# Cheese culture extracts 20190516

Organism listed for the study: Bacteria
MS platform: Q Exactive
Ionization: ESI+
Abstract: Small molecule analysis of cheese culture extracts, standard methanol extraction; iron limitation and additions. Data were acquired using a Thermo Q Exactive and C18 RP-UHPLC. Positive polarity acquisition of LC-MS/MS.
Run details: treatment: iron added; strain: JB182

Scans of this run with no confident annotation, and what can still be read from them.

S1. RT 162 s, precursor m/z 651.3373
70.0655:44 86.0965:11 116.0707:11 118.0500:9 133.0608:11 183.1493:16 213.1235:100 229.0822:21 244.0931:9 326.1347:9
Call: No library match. No formula scored well. By mass alone: 118.0500 C4H8NO3+, 116.0707 C5H10NO2+, 86.0965 C5H12N+, 70.0655 C4H8N+. Commonly read as 70.0655 (proline immonium), though other structures fit.

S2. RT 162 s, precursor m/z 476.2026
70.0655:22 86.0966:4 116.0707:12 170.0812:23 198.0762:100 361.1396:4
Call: Ion formula probably C23H30N3O8+. Confidence 0.63.
Possible structures for C23H29N3O8 [M+H]+ (probability): 0.12 CC(C)C1OC(=O)C(Cc2ccc(O)cc2)NC(=O)C2CCCN2C(=O)C(CC(=O)O)NC1=O (in silico); 0.88 none of these
Peak assignments: 70.0655 = C4H8N+; 86.0966 = C5H12N+; 116.0707 = C5H10NO2+; 170.0812 = C8H12NO3+; 198.0762 = C9H12NO4+

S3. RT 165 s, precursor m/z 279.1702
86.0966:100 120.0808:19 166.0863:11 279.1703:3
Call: Tentatively H-Leu-Phe-OH, CC(C)CC(N)C(=O)NC(Cc1ccccc1)C(=O)O or a related isomer (C15H22N2O3, [M+H]+). Class: Carboxylic acids and derivatives. Confidence 0.53.
Possible structures for C15H22N2O3 [M+H]+ (probability): 0.53 H-Leu-Phe-OH, CC(C)CC(N)C(=O)NC(Cc1ccccc1)C(=O)O; 0.06 H-Ile-Phe, CCC(C)C(N)C(=O)NC(Cc1ccccc1)C(=O)O; 0.41 none of these
Peak assignments: 86.0966 = C5H12N+; 120.0808 = C8H10N+; 166.0863 = C9H12NO2+; 279.1703 = C15H23N2O3+ precursor

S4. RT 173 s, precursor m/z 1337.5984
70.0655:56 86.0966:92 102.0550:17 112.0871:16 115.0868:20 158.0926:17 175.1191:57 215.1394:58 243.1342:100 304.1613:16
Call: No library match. No formula scored well. By mass alone: 158.0926 C6H12N3O2+, 115.0868 C5H11N2O+, 112.0871 C5H10N3+, 102.0550 C4H8NO2+, 86.0966 C5H12N+, 70.0655 C4H8N+. Commonly read as 86.0966 (leucine or isoleucine immonium), 70.0655 (proline immonium), though other structures fit.

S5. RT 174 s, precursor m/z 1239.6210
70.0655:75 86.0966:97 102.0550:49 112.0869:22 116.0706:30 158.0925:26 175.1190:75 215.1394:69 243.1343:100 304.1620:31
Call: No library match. No formula scored well. By mass alone: 158.0925 C6H12N3O2+, 116.0706 C5H10NO2+, 112.0869 C5H10N3+, 102.0550 C4H8NO2+, 86.0966 C5H12N+, 70.0655 C4H8N+. Commonly read as 86.0966 (leucine or isoleucine immonium), 70.0655 (proline immonium), though other structures fit.

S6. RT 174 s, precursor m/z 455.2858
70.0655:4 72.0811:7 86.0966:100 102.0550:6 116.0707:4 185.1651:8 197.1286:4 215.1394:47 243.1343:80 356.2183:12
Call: Likely formula C22H38N4O6 ([M+H]+, ion C22H39N4O6+). Confidence 0.81.
Possible structures for C22H38N4O6 [M+H]+ (probability): 0.05 CCC(C)C1NC(=O)C(CCC(=O)O)NC(=O)C(C(C)CC)NC(=O)C(C(C)C)NC1=O (in silico); 0.03 CCC(C)C1NC(=O)C(CCC(=O)O)NC(=O)C(C(C)C)NC(=O)C(C(C)CC)NC1=O (in silico); 0.03 CCC(C)C1NC(=O)C(CCC(=O)O)NC(=O)C(CC(C)C)NC(=O)C(C(C)C)NC1=O (in silico); 0.89 none of these
Peak assignments: 70.0655 = C4H8N+; 72.0811 = C4H10N+; 86.0966 = C5H12N+; 102.0550 = C4H8NO2+; 185.1651 = C10H21N2O+; 197.1286 = C10H17N2O2+; 215.1394 = C10H19N2O3+; 243.1343 = C11H19N2O4+; 356.2183 = C17H30N3O5+ (C5H9NO lost)

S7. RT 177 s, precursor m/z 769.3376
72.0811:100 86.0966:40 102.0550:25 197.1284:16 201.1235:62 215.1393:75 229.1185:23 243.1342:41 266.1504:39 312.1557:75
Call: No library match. No formula scored well. By mass alone: 102.0550 C4H8NO2+, 86.0966 C5H12N+, 72.0811 C4H10N+. Commonly read as 86.0966 (leucine or isoleucine immonium), though other structures fit.

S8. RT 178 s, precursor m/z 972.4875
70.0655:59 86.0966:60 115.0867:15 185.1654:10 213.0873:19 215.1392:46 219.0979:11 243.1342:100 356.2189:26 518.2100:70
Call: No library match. No formula scored well. By mass alone: 115.0867 C5H11N2O+, 86.0966 C5H12N+, 70.0655 C4H8N+. Commonly read as 86.0966 (leucine or isoleucine immonium), 70.0655 (proline immonium), though other structures fit.

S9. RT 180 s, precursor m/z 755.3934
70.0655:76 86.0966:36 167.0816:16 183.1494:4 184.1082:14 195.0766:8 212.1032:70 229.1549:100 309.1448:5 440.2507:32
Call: Likely formula C33H54N8O12 ([M+H]+, ion C33H55N8O12+). Confidence 0.88.
Peak assignments: 70.0655 = C4H8N+; 86.0966 = C5H12N+; 167.0816 = C8H11N2O2+; 184.1082 = C8H14N3O2+; 195.0766 = C9H11N2O3+; 212.1032 = C9H14N3O3+; 229.1549 = C11H21N2O3+; 309.1448 = C15H21N2O5+

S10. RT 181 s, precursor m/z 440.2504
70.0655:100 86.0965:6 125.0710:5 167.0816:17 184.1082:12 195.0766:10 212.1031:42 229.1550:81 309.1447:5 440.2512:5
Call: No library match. Candidate ion formulas, none certain: C20H34N5O6+ (100% of fragment height). By mass alone: 167.0816 C8H11N2O2+, 125.0710 C6H9N2O+, 86.0965 C5H12N+, 70.0655 C4H8N+. Commonly read as 70.0655 (proline immonium), though other structures fit.

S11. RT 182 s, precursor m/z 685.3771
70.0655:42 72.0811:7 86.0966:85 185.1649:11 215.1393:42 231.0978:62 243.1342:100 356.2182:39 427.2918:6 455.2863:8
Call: Likely formula C31H52N6O11 ([M+H]+, ion C31H53N6O11+). Confidence 0.86.
Peak assignments: 70.0655 = C4H8N+; 72.0811 = C4H10N+; 86.0966 = C5H12N+; 185.1649 = C10H21N2O+; 215.1393 = C10H19N2O3+; 231.0978 = C9H15N2O5+; 243.1342 = C11H19N2O4+; 356.2182 = C17H30N3O5+

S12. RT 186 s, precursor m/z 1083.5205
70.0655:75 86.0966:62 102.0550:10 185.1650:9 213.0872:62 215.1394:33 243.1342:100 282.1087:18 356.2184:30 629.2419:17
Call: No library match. No formula scored well. By mass alone: 102.0550 C4H8NO2+, 86.0966 C5H12N+, 70.0655 C4H8N+. Commonly read as 86.0966 (leucine or isoleucine immonium), 70.0655 (proline immonium), though other structures fit.

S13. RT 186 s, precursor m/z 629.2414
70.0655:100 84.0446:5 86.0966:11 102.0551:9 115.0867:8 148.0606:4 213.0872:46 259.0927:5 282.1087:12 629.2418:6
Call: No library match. No formula scored well. By mass alone: 115.0867 C5H11N2O+, 102.0551 C4H8NO2+, 86.0966 C5H12N+, 84.0446 C4H6NO+, 70.0655 C4H8N+. Commonly read as 70.0655 (proline immonium), though other structures fit.

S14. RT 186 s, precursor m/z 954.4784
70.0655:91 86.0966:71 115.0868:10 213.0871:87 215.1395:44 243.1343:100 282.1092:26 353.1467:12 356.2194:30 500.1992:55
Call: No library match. No formula scored well. By mass alone: 115.0868 C5H11N2O+, 86.0966 C5H12N+, 70.0655 C4H8N+. Commonly read as 86.0966 (leucine or isoleucine immonium), 70.0655 (proline immonium), though other structures fit.

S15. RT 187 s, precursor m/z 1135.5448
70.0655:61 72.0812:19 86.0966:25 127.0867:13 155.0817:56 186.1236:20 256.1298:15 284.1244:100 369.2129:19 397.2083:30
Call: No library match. No formula scored well. By mass alone: 155.0817 C7H11N2O2+, 127.0867 C6H11N2O+, 86.0966 C5H12N+, 72.0812 C4H10N+, 70.0655 C4H8N+. Commonly read as 86.0966 (leucine or isoleucine immonium), 70.0655 (proline immonium), though other structures fit.

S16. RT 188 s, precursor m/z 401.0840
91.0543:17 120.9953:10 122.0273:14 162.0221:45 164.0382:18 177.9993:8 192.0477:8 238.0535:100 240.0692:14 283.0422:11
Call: Likely CC(=O)NC(CSSCC(NC(=O)Cc1ccccc1)C(=O)O)C(=O)O (C16H20N2O6S2, [M+H]+). Confidence 0.77.
Possible structures for C16H20N2O6S2 [M+H]+ (probability): 0.77 CC(=O)NC(CSSCC(NC(=O)Cc1ccccc1)C(=O)O)C(=O)O; 0.23 none of these
Peak assignments: 91.0543 = C7H7+ benzyl/tropylium; 120.9953 = C3H5O3S+; 122.0273 = C3H8NO2S+; 162.0221 = C5H8NO3S+ from *SCC(NC(C)=O)C(=O)O; 164.0382 = C5H10NO3S+ from *SCC(NC(C)=O)C(=O)O; 177.9993 = C5H8NO2S2+; 192.0477 = C10H10NOS+; 238.0535 = C11H12NO3S+ from *SCC(NC(=O)Cc1ccccc1)C(=O)O; 240.0692 = C11H14NO3S+ from *SCC(NC(=O)Cc1ccccc1)C(=O)O; 283.0422 = C8H15N2O5S2+ from *NC(CSSCC(NC(C)=O)C(=O)O)C(=O)O

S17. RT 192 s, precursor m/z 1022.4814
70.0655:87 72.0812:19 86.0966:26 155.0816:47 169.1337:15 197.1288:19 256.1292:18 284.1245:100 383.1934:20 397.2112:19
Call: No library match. No formula scored well. By mass alone: 169.1337 C9H17N2O+, 155.0816 C7H11N2O2+, 86.0966 C5H12N+, 72.0812 C4H10N+, 70.0655 C4H8N+. Commonly read as 86.0966 (leucine or isoleucine immonium), 70.0655 (proline immonium), though other structures fit.

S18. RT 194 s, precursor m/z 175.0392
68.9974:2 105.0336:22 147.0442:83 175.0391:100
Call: Likely formula C10H6O3 ([M+H]+, ion C10H7O3+). Confidence 0.87.
Possible structures for C10H6O3 [M+H]+ (probability): 0.07 cyclopenta[f][1,3]benzodioxol-8-one, O=C1C2=CC=CC2=CC2=C1OCO2; 0.04 Lawsone, O=C1CC(=O)c2ccccc2C1=O; 0.03 5H-naphthalene-1,6,7-trione, O=C1C=C2C(=O)C=CC=C2CC1=O; 0.86 none of these
Peak assignments: 105.0336 = C7H5O+ (C3H2O2 lost); 147.0442 = C9H7O2+ (CO lost); 175.0391 = C10H7O3+ precursor

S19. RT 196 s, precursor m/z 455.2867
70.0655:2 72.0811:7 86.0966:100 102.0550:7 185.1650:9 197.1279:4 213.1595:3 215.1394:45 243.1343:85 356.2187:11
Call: Likely formula C22H38N4O6 ([M+H]+, ion C22H39N4O6+). Class: Carboxylic acids and derivatives. Confidence 0.81.
Possible structures for C22H38N4O6 [M+H]+ (probability): 0.05 CCC(C)C1NC(=O)C(CCC(=O)O)NC(=O)C(C(C)CC)NC(=O)C(C(C)C)NC1=O (in silico); 0.03 CCC(C)C1NC(=O)C(CCC(=O)O)NC(=O)C(C(C)C)NC(=O)C(C(C)CC)NC1=O (in silico); 0.03 CCC(C)C1NC(=O)C(CCC(=O)O)NC(=O)C(CC(C)C)NC(=O)C(C(C)C)NC1=O (in silico); 0.89 none of these
Peak assignments: 72.0811 = C4H10N+; 86.0966 = C5H12N+; 102.0550 = C4H8NO2+; 185.1650 = C10H21N2O+; 215.1394 = C10H19N2O3+; 243.1343 = C11H19N2O4+; 356.2187 = C17H30N3O5+ (C5H9NO lost)

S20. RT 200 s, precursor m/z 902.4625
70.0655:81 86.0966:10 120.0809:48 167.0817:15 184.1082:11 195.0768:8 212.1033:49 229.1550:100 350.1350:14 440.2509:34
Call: Tentatively CCC(C)C(NC(=O)C1CCCN1C(=O)C(CC(N)=O)NC(=O)C1CCCN1C(=O)C(NC(=O)C(CC(=O)O)NC(=O)C(CO)NC(=O)C(N)Cc1ccccc1)C(C)CC)C(=O)O or a related isomer (C42H63N9O13, [M+H]+). Confidence 0.51.
Possible structures for C42H63N9O13 [M+H]+ (probability): 0.28 CCC(C)C(NC(=O)C1CCCN1C(=O)C(CC(N)=O)NC(=O)C1CCCN1C(=O)C(NC(=O)C(CC(=O)O)NC(=O)C(CO)NC(=O)C(N)Cc1ccccc1)C(C)CC)C(=O)O; 0.03 CCC(C)C(NC(=O)C(CC(=O)O)NC(=O)C(CO)NC(=O)C(N)Cc1ccccc1)C(=O)N1CCCC1C(=O)NC(CC(N)=O)C(=O)N1CCCC1C(=O)NC(CC(C)C)C(=O)O (in silico); 0.69 none of these
Peak assignments: 70.0655 = C4H8N+; 86.0966 = C5H12N+; 120.0809 = C8H10N+; 167.0817 = C8H11N2O2+; 184.1082 = C8H14N3O2+; 195.0768 = C9H11N2O3+; 212.1033 = C9H14N3O3+; 229.1550 = C11H21N2O3+; 350.1350 = C16H20N3O6+

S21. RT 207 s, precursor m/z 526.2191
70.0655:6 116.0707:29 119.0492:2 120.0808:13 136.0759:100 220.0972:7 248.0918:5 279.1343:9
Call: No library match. Candidate ion formulas, none certain: C27H32N3O8+ (100% of fragment height). By mass alone: 136.0759 C8H10NO+, 120.0808 C8H10N+, 116.0707 C5H10NO2+, 70.0655 C4H8N+. Commonly read as 136.0759 (tyrosine immonium), though other structures fit.

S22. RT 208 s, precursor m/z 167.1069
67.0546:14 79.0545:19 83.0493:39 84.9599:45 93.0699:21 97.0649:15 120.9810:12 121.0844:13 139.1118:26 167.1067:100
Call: Ion formula C10H15O2+; adduct and structure open. Confidence 0.99.
Peak assignments: 67.0546 = C5H7+; 79.0545 = C6H7+ (C4H8O2 lost); 83.0493 = C5H7O+ (C5H8O lost); 93.0699 = C7H9+ (C3H6O2 lost); 97.0649 = C6H9O+ (C4H6O lost); 139.1118 = C9H15O+ (CO lost); 167.1067 = C10H15O2+ precursor

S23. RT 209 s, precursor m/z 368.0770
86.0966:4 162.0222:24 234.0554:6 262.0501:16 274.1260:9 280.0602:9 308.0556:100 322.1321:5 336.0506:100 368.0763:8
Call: Likely formula C19H13NO7 ([M+H]+, ion C19H14NO7+). Confidence 0.80.
Peak assignments: 234.0554 = C15H8NO2+; 280.0602 = C16H10NO4+ (C3H4O3 lost); 308.0556 = C17H10NO5+ (C2H4O2 lost); 336.0506 = C18H10NO6+ (CH4O lost); 368.0763 = C19H14NO7+ precursor

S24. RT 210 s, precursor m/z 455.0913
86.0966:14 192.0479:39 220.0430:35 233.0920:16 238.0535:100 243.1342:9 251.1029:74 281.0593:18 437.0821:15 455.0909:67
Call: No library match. Candidate ion formulas, none certain: C22H19N2O7S+ (100% of fragment height). The first would be C22H18N2O7S as [M+H]+. Under C22H19N2O7S+: fragments: 437.0821 C22H17N2O6S+, 238.0535 C11H12NO3S+, 233.0920 C12H13N2O3+, 220.0430 C11H10NO2S+, 192.0479 C10H10NOS+. Losses from the precursor: H2O to 437.0821.

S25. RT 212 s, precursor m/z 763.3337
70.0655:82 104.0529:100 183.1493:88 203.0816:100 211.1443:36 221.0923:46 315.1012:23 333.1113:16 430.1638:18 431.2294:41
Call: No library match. No formula scored well. By mass alone: 70.0655 C4H8N+. Commonly read as 70.0655 (proline immonium), though other structures fit.

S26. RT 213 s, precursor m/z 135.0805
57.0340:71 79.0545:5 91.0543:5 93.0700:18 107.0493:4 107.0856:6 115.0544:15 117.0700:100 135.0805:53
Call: Ion formula probably C9H11O+. The call may need more than this one scan. Confidence 0.84.
Peak assignments: 57.0340 = C3H5O+ (C6H6 lost); 79.0545 = C6H7+ (C3H4O lost); 91.0543 = C7H7+ (C2H4O lost); 93.0700 = C7H9+ (C2H2O lost); 107.0493 = C7H7O+ (C2H4 lost); 107.0856 = C8H11+ (CO lost); 117.0700 = C9H9+ (H2O lost); 135.0805 = C9H11O+ precursor

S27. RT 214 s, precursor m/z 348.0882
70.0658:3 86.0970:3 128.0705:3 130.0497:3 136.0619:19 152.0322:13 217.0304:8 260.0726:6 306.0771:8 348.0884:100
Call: Likely formula C15H19NO5S ([M+Na]+, ion C15H19NNaO5S+). Another ion of the same compound would help confirm this. Confidence 0.88.
Peak assignments: 70.0658 = C4H8N+; 86.0970 = C5H12N+; 128.0705 = C6H10NO2+; 130.0497 = C5H8NO3+; 152.0322 = C5H7NNaO3+; 217.0304 = C10H10NaO2S+; 260.0726 = C12H15NNaO2S+ (C3H4O3 lost); 306.0771 = C13H17NNaO4S+ (C2H2O lost); 348.0884 = C15H19NNaO5S+ precursor

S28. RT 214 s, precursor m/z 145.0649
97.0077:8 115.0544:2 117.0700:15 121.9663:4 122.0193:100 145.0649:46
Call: Ion formula C10H9O+; adduct and structure open. A better scan would help confirm this. Some main peaks are unassigned, so the spectrum may be mixed.

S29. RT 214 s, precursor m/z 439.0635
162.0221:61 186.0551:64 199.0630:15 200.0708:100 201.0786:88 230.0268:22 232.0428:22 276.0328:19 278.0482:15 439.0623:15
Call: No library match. Candidate ion formulas, none certain: C18H19N2O7S2+ (100% of fragment height). The first would be C18H18N2O7S2 as [M+H]+. Under C18H19N2O7S2+: main product ions: 278.0482 C13H12NO4S+, 276.0328 C13H10NO4S+, 232.0428 C12H10NO2S+, 230.0268 C12H8NO2S+, 200.0708 C12H10NO2+, 186.0551 C11H8NO2+, 162.0221 C5H8NO3S+.

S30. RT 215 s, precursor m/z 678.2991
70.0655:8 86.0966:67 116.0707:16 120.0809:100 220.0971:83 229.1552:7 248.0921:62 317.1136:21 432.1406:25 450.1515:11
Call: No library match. No formula scored well. By mass alone: 120.0809 C8H10N+, 116.0707 C5H10NO2+, 86.0966 C5H12N+, 70.0655 C4H8N+. Commonly read as 120.0809 (phenylalanine immonium), 86.0966 (leucine or isoleucine immonium), though other structures fit.
